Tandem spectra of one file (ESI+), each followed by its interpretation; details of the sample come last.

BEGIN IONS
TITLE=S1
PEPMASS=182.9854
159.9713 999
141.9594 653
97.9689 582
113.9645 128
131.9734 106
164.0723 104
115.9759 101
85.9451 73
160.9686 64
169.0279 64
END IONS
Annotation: Reads as inorganic or metal-containing ion. RT = 1.4 min

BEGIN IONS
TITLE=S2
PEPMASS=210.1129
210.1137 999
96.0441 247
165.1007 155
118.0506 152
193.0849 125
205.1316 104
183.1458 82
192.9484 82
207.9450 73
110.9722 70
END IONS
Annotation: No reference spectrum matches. No formula scored well. Neutral losses: NH3 to 193.0849. Small ions: 118.0506 C4H8NO3+. RT = 2.0 min

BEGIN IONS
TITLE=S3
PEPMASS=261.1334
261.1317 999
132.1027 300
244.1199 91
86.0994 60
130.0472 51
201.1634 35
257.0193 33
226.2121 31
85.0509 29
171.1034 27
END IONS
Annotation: Ion formula probably C12H21O6+. The call may need more than this one scan. RT = 1.7 min

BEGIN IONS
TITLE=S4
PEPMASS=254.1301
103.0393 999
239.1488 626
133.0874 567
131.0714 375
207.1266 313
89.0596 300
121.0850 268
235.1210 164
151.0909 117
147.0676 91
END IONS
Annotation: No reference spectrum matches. No formula scored well. RT = 1.8 min

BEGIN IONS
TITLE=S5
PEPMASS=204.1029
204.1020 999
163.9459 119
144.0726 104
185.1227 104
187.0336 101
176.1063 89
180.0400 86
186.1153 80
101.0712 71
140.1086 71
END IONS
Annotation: Ion formula probably C12H14NO2+. A better scan would help confirm this. RT = 0.7 min

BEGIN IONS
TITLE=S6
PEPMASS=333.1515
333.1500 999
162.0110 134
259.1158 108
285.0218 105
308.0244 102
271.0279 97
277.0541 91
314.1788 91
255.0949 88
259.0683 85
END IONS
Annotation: Ion formula probably C13H26NaO8+. Another ion of the same compound would help confirm this. RT = 2.5 min

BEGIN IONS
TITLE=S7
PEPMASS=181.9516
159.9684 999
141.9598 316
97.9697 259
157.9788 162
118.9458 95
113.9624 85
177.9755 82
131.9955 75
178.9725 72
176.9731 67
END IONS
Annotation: Reads as inorganic or metal-containing ion. RT = 1.3 min

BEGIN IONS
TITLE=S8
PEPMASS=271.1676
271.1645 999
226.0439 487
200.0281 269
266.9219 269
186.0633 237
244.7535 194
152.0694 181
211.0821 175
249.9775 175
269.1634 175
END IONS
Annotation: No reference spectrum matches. No formula scored well. RT = 2.2 min

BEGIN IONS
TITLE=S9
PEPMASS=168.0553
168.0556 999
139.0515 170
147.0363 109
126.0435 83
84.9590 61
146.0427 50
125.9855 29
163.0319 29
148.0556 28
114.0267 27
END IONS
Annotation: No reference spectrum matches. No formula scored well. Neutral losses: C2H2O to 126.0435. RT = 2.2 min

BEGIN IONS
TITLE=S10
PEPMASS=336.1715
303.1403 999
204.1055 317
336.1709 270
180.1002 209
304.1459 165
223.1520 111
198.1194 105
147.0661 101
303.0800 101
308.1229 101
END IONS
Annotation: Ion formula probably C20H22N3O2+. A better scan would help confirm this. RT = 2.3 min

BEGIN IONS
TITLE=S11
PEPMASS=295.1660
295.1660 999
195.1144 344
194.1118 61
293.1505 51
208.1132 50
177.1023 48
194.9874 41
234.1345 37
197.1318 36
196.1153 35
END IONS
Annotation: Ion formula probably C15H23N2O4+. A better scan would help confirm this. RT = 2.3 min

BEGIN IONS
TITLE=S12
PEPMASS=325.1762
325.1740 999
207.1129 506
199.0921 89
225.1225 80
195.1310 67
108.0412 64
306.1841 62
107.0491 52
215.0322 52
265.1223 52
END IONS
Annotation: Likely formula C16H24N2O5 ([M+H]+, ion C16H25N2O5+). A better scan would help confirm this. RT = 2.2 min.
Peaks: 325.1740 C16H25N2O5+ precursor | 225.1225 C11H17N2O3+ | 207.1129 C11H15N2O2+ | 107.0491 C7H7O+

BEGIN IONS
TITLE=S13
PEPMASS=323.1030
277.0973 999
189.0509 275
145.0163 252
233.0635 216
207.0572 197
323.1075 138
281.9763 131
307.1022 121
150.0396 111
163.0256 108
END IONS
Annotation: Likely formula C18H14N2O4 ([M+H]+, ion C18H15N2O4+). A better scan would help confirm this. RT = 1.8 min.
Peaks: 277.0973 C17H13N2O2+ (loss of CH2O2) | 163.0256 C8H5NO3+•

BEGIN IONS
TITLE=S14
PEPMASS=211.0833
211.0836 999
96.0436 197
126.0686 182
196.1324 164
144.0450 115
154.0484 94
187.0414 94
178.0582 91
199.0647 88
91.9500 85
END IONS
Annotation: Ion formula C8H11N4O3+; adduct and structure open. A better scan would help confirm this. RT = 1.9 min

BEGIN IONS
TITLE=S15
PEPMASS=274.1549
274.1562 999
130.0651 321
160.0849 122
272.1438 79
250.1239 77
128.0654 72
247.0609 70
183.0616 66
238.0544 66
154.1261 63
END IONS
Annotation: Ion formula probably C15H20N3O2+. Another ion of the same compound would help confirm this. RT = 2.6 min

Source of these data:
Organism or sample type: Homo sapiens
Instrument: maXis
Study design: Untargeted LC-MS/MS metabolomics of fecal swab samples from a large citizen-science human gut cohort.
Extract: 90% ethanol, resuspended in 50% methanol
Clinical group: unhealthy (not otherwise specified)
Material: feces
Study: AmericanGut3K dataset
MassIVE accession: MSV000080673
